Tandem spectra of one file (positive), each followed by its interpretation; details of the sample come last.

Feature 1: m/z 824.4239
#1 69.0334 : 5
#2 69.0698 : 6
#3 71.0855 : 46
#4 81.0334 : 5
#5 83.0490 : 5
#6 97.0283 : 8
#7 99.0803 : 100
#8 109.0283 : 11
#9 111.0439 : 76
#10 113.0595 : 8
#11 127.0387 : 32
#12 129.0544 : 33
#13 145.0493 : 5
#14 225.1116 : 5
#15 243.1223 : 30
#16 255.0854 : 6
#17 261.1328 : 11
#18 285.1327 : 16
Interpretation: Fragments with one fitting formula: 129.0544 C6H9O3+, 127.0387 C6H7O3+, 113.0595 C6H9O2+, 111.0439 C6H7O2+, 109.0283 C6H5O2+, 99.0803 C6H11O+, 97.0283 C5H5O2+, 83.0490 C5H7O+, 81.0334 C5H5O+, 71.0855 C5H11+, 69.0698 C5H9+. Eluted at 6.4 min.

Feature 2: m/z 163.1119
#1 55.0181 : 17 C3H3O+
#2 69.0699 : 99 C5H9+ (loss of C6H6O)
#3 79.0541 : 38 C6H7+ (loss of C5H8O)
#4 91.0541 : 8 C7H7+ (loss of C4H8O)
#5 93.0698 : 32 C7H9+ (loss of C4H6O)
#6 95.0490 : 11 C6H7O+ (loss of C5H8)
#7 105.0697 : 7 C8H9+ (loss of C3H6O)
#8 107.0490 : 79 C7H7O+ (loss of C4H8)
#9 107.0854 : 20 C8H11+ (loss of C3H4O)
#10 117.0697 : 43 C9H9+ (loss of C2H6O)
#11 121.0646 : 35 C8H9O+ (loss of C3H6)
#12 121.1009 : 7
#13 123.0439 : 8
#14 135.0802 : 17 C9H11O+ (loss of C2H4)
#15 145.0646 : 100
#16 145.1010 : 15 C11H13+ (loss of H2O)
#17 146.0681 : 8
#18 163.1114 : 39 C11H15O+ precursor
Interpretation: Ion formula C11H15O+; adduct and structure open. Eluted at 6.4 min.

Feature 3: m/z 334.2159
#1 130.0650 : 20 C9H8N+
#2 182.0961 : 42 C13H12N+
#3 196.1116 : 27 C14H14N+
#4 198.1267 : 9 C14H16N+
#5 211.1478 : 24 C16H19+
#6 213.1638 : 12 C16H21+
#7 223.1478 : 22 C17H19+
#8 225.1635 : 14 C17H21+
#9 237.1634 : 9 C18H21+ (loss of C5H7NO)
#10 241.1583 : 20 C17H21O+ (loss of C6H7N)
#11 259.1689 : 10
#12 279.2102 : 25 C21H27+ (loss of C2HNO)
#13 280.2137 : 8
#14 293.0577 : 9
#15 297.2206 : 25
#16 298.2241 : 9
#17 315.2308 : 11
#18 334.2151 : 100 C23H28NO+ precursor
Interpretation: Tentative composition C23H28NO+. Eluted at 6.5 min.

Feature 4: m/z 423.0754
#1 143.0854 : 4 C11H11+
#2 147.0802 : 7 C10H11O+
#3 171.0801 : 5 C12H11O+
#4 174.0672 : 6
#5 175.0751 : 8 C11H11O2+
#6 189.0908 : 17 C12H13O2+
#7 199.0751 : 6 C13H11O2+
#8 217.0856 : 100 C13H13O3+
#9 218.0890 : 9
#10 218.9970 : 8 C9H9Cl2O2+
#11 259.0961 : 7 C15H15O4+
Interpretation: Ion C21H21Cl2O5+, likely [M+H]+ of C21H20Cl2O5; structure open. Eluted at 6.7 min.

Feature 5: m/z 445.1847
#1 67.0543 : 22 C5H7+
#2 69.0335 : 100 C4H5O+
#3 81.0698 : 30 C6H9+
#4 83.0490 : 31 C5H7O+
#5 95.0854 : 33 C7H11+
#6 99.0440 : 28 C5H7O2+
#7 111.0439 : 31 C6H7O2+
#8 129.0544 : 89 C6H9O3+
#9 147.0650 : 36 C6H11O4+
#10 165.0757 : 26 C6H13O5+
#11 199.0729 : 22
#12 219.0285 : 78 C11H7O5+
#13 221.0442 : 19 C11H9O5+
#14 237.0389 : 37 C11H9O6+
#15 251.0546 : 49 C12H11O6+
#16 395.1484 : 29 C23H23O6+ (loss of CH6O2)
#17 409.2953 : 32
#18 427.1001 : 42
Interpretation: Tentative composition C24H29O8+. Eluted at 6.7 min.

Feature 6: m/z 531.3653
#1 57.0701 : 1 C4H9+
#2 71.0855 : 1 C5H11+
#3 85.1010 : 1 C6H13+
#4 87.0440 : 1 C4H7O2+
#5 89.0596 : 4
#6 121.0647 : 1 C8H9O+
#7 133.0856 : 3
#8 165.0910 : 1 C10H13O2+
#9 177.1116 : 1
#10 322.1067 : 1
#11 347.2547 : 1 C20H36NaO3+
#12 359.2059 : 1
#13 361.2342 : 3 C20H34NaO4+
#14 445.2921 : 4 C25H42NaO5+ (loss of C5H10O)
#15 485.3451 : 1
#16 513.3543 : 1 C30H50NaO5+ (loss of H2O)
#17 531.3641 : 100 C30H52NaO6+ precursor
Interpretation: Tentative composition C30H52NaO6+. Eluted at 7.1 min.

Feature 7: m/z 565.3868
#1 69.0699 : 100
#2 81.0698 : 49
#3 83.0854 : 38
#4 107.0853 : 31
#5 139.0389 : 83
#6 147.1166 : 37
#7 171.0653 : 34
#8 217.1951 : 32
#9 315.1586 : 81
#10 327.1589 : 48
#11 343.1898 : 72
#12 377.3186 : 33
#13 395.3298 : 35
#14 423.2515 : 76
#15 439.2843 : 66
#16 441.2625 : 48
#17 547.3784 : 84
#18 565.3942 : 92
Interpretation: Formula candidates: C36H53O5+ (score 0.83, explains 100%); C28H57N2O7S+ (score 0.15, explains 96%). Under C36H53O5+: fragments: 547.3784 C36H51O4+, 441.2625 C27H37O5+, 439.2843 C28H39O4+, 423.2515 C27H35O4+, 395.3298 C28H43O+, 377.3186 C28H41+, 343.1898 C21H27O4+, 327.1589 C20H23O4+, 315.1586 C19H23O4+, 217.1951 C16H25+, 171.0653 C8H11O4+, 147.1166 C11H15+, 139.0389 C7H7O3+, 107.0853 C8H11+, 83.0854 C6H11+, 81.0698 C6H9+, 69.0699 C5H9+. Eluted at 8.0 min.

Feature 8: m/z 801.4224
#1 71.0855 : 32 C5H11+
#2 81.0334 : 8 C5H5O+
#3 97.0283 : 6 C5H5O2+
#4 99.0803 : 52 C6H11O+
#5 109.0283 : 100 C6H5O2+
#6 127.0387 : 42 C6H7O3+
#7 139.0388 : 6 C7H7O3+
#8 169.0492 : 23 C8H9O4+
#9 187.0598 : 4 C8H11O5+
#10 285.1326 : 5 C14H21O6+
Interpretation: Tentative composition C40H65O16+. Eluted at 8.1 min.

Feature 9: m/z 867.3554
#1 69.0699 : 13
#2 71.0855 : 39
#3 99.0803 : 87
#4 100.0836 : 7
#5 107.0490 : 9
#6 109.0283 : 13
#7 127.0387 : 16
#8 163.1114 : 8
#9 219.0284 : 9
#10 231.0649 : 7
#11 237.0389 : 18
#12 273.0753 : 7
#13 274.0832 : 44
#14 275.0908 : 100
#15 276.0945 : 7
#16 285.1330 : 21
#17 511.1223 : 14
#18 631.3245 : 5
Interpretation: Fragments with one fitting formula: 163.1114 C11H15O+, 127.0387 C6H7O3+, 109.0283 C6H5O2+, 107.0490 C7H7O+, 99.0803 C6H11O+, 71.0855 C5H11+, 69.0699 C5H9+. Eluted at 8.2 min.

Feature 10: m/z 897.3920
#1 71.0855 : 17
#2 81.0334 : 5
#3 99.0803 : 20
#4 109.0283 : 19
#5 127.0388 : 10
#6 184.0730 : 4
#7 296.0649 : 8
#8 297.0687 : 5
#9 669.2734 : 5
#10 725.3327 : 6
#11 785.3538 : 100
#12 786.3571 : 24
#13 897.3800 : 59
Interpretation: Fragments with one fitting formula: 127.0388 C6H7O3+, 109.0283 C6H5O2+, 99.0803 C6H11O+, 71.0855 C5H11+. Eluted at 8.5 min.

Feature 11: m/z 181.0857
#1 69.0335 : 4 C4H5O+
#2 79.0541 : 4 C6H7+
#3 93.0698 : 9 C7H9+ (loss of C3H4O3)
#4 95.0490 : 26 C6H7O+ (loss of C4H6O2)
#5 95.0853 : 5 C7H11+ (loss of C3H2O3)
#6 98.9610 : 3
#7 107.0854 : 7 C8H11+ (loss of C2H2O3)
#8 116.9717 : 35
#9 121.0646 : 3 C8H9O+ (loss of C2H4O2)
#10 135.0803 : 10 C9H11O+ (loss of CH2O2)
#11 137.0596 : 5 C8H9O2+ (loss of C2H4O)
#12 139.0388 : 29 C7H7O3+ (loss of C3H6)
#13 139.9877 : 48
#14 140.9958 : 5
#15 157.0493 : 6
#16 163.0751 : 30 C10H11O2+ (loss of H2O)
#17 171.9773 : 3
#18 181.0855 : 100 C10H13O3+ precursor
Interpretation: Ion formula C10H13O3+; adduct and structure open. Eluted at 8.5 min.

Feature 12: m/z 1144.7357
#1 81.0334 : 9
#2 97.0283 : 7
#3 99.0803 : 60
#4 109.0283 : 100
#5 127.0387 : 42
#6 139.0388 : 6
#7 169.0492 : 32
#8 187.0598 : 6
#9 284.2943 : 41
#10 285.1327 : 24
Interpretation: Fragments with one fitting formula: 169.0492 C8H9O4+, 139.0388 C7H7O3+, 127.0387 C6H7O3+, 109.0283 C6H5O2+, 99.0803 C6H11O+, 97.0283 C5H5O2+, 81.0334 C5H5O+. Eluted at 8.6 min.

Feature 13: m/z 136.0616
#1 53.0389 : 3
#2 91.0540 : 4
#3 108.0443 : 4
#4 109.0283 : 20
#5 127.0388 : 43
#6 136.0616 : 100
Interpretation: Tentative composition C5H6N5+. Eluted at 8.9 min.

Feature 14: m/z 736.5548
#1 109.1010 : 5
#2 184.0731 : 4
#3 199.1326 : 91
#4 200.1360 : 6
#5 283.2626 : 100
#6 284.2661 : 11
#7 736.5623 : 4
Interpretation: Formula candidates: C39H78NO11+ (score 0.51, explains 86%). Under C39H78NO11+: peaks explained: 283.2626 C18H35O2+, 199.1326 C11H19O3+, 109.1010 C8H13+. Eluted at 9.3 min.

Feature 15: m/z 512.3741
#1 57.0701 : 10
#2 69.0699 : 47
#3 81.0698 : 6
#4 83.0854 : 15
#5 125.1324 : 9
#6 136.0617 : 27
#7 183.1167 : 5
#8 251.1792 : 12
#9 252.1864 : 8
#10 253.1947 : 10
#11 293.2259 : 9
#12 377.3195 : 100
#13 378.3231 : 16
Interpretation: Fragments with one fitting formula: 136.0617 C5H6N5+, 125.1324 C9H17+, 83.0854 C6H11+, 81.0698 C6H9+, 69.0699 C5H9+, 57.0701 C4H9+. Often a marker: 136.0617 (protonated adenine); isomers are possible. Formula candidates: C33H46N5+ (score 0.30, explains 94%). Eluted at 9.5 min.

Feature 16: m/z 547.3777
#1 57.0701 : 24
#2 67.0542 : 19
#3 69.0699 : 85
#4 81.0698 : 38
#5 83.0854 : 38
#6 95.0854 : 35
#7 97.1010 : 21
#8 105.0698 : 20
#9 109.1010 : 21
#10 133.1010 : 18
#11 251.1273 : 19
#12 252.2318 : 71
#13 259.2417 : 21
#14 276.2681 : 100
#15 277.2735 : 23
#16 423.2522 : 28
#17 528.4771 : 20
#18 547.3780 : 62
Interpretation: Fragments with one fitting formula: 133.1010 C10H13+, 109.1010 C8H13+, 105.0698 C8H9+, 97.1010 C7H13+, 95.0854 C7H11+, 83.0854 C6H11+, 81.0698 C6H9+, 69.0699 C5H9+, 67.0542 C5H7+, 57.0701 C4H9+. Formula candidates: C28H55N2O6S+ (score 0.09, explains 88%). Eluted at 9.5 min.

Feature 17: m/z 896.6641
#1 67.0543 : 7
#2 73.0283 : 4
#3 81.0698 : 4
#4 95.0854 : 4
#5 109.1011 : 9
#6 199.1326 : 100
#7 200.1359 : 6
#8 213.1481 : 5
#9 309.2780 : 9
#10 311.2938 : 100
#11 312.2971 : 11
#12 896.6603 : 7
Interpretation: Fragments with one fitting formula: 109.1011 C8H13+, 67.0543 C5H7+. Eluted at 9.7 min.

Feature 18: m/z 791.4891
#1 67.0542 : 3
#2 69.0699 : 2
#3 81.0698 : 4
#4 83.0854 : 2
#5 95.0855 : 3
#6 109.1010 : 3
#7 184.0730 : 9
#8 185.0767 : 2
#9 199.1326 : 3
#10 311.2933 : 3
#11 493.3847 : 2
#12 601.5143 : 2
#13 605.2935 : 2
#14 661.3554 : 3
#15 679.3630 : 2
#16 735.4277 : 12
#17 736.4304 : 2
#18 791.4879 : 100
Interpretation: Precursor loses C4H8 to 735.4277. Fragments with one fitting formula: 109.1010 C8H13+, 95.0855 C7H11+, 83.0854 C6H11+, 81.0698 C6H9+, 69.0699 C5H9+, 67.0542 C5H7+. Eluted at 9.7 min.

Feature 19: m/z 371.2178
#1 55.0545 : 24 C4H7+
#2 69.0699 : 20 C5H9+
#3 97.1011 : 100 C7H13+
#4 101.0596 : 28 C5H9O2+
#5 111.0438 : 28 C6H7O2+
#6 123.0803 : 23 C8H11O+
#7 129.0544 : 54 C6H9O3+
#8 141.0654 : 27
#9 141.0906 : 18 C8H13O2+
#10 142.0860 : 22
#11 147.0649 : 74 C6H11O4+
#12 161.0921 : 18
#13 165.1271 : 19 C11H17O+
#14 266.1741 : 16
#15 282.1693 : 22
#16 300.1807 : 18
#17 335.1958 : 27
#18 371.2151 : 25 C21H32NaO4+ precursor
Interpretation: Tentative composition C21H32NaO4+. Another ion of the same compound would help confirm this. Eluted at 9.9 min.

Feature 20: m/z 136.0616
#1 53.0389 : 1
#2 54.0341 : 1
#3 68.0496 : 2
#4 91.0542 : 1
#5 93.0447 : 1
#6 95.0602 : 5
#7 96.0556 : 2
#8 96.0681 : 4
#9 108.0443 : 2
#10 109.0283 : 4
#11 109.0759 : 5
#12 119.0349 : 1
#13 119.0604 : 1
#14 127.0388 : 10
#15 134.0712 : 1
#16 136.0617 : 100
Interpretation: Tentative composition C5H6N5+. Eluted at 10.2 min.

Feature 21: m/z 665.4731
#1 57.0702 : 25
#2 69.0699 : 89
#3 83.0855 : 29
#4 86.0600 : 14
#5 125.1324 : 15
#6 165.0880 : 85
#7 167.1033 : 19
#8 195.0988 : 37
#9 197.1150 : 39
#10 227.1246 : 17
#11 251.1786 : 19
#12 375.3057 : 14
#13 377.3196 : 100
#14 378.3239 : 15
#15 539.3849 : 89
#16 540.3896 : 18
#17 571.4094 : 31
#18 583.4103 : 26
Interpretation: Fragments with one fitting formula: 125.1324 C9H17+, 86.0600 C4H8NO+, 83.0855 C6H11+, 69.0699 C5H9+, 57.0702 C4H9+. Eluted at 10.4 min.

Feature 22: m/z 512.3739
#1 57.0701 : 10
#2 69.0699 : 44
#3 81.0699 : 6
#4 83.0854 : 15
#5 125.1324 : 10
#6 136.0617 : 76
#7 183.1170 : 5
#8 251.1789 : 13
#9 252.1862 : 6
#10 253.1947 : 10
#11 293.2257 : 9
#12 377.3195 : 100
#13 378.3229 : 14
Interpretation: Fragments with one fitting formula: 136.0617 C5H6N5+, 125.1324 C9H17+, 83.0854 C6H11+, 81.0699 C6H9+, 69.0699 C5H9+, 57.0701 C4H9+. Often a marker: 136.0617 (protonated adenine); isomers are possible. Formula candidates: C33H46N5+ (score 0.24, explains 94%). Eluted at 10.5 min.

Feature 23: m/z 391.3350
#1 55.0545 : 6 C4H7+
#2 57.0701 : 19 C4H9+
#3 69.0699 : 100 C5H9+
#4 71.0855 : 12 C5H11+
#5 81.0698 : 15 C6H9+
#6 83.0854 : 99 C6H11+
#7 97.1010 : 5 C7H13+
#8 139.1480 : 14 C10H19+
#9 149.0231 : 61
#10 167.0333 : 8
#11 211.1487 : 4 C16H19+
#12 391.3367 : 20 C29H43+ precursor
Interpretation: Tentative composition C29H43+. A better scan would help confirm this. Eluted at 11.0 min.

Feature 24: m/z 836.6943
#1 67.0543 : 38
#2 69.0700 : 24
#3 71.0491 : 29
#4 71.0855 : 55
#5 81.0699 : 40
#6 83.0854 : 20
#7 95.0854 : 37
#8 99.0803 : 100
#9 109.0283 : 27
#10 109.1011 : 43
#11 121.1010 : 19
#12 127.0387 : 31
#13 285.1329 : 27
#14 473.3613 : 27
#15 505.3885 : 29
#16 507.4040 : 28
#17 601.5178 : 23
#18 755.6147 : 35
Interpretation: Fragments with one fitting formula: 127.0387 C6H7O3+, 109.1011 C8H13+, 109.0283 C6H5O2+, 99.0803 C6H11O+, 95.0854 C7H11+, 83.0854 C6H11+, 81.0699 C6H9+, 71.0855 C5H11+, 71.0491 C4H7O+, 69.0700 C5H9+, 67.0543 C5H7+. Eluted at 11.1 min.

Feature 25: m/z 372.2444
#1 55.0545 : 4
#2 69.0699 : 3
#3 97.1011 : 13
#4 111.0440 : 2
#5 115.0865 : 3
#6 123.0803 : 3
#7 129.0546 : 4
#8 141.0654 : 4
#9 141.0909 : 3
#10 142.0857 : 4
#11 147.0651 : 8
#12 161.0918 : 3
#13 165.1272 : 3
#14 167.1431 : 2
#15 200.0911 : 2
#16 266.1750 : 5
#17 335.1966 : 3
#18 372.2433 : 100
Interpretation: Fragments with one fitting formula: 167.1431 C11H19O+, 165.1272 C11H17O+, 161.0918 C6H13N2O3+, 147.0651 C6H11O4+, 142.0857 C7H12NO2+, 141.0909 C8H13O2+, 141.0654 C6H9N2O2+, 129.0546 C6H9O3+, 123.0803 C8H11O+, 115.0865 C5H11N2O+, 111.0440 C6H7O2+, 97.1011 C7H13+, 69.0699 C5H9+, 55.0545 C4H7+. Eluted at 11.7 min.

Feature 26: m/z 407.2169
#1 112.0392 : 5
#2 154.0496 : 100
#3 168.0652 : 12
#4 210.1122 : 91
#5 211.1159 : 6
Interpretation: Formula candidates: C21H31N2O6+ (score 0.64, explains 81%). Under C21H31N2O6+: fragments: 210.1122 C11H16NO3+, 168.0652 C8H10NO3+, 154.0496 C7H8NO3+, 112.0392 C5H6NO2+. Eluted at 12.0 min.

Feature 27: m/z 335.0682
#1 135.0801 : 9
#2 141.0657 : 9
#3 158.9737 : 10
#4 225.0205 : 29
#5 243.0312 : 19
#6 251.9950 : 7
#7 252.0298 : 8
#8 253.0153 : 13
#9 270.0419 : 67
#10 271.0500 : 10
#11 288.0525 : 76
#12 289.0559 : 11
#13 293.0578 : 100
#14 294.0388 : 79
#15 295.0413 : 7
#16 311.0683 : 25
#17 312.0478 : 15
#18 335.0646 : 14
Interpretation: Precursor loses C2H2O to 293.0578. Fragments with one fitting formula: 141.0657 C6H9N2O2+, 135.0801 C9H11O+. Eluted at 12.5 min.

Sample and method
Species: Alternaria
MS platform: Q Exactive
Extract: ethyl acetate
Time: 3 weeks
Material: fungal culture extract
Method: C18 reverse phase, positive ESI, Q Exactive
Project: Chemical and Genetic Fungal Diversity
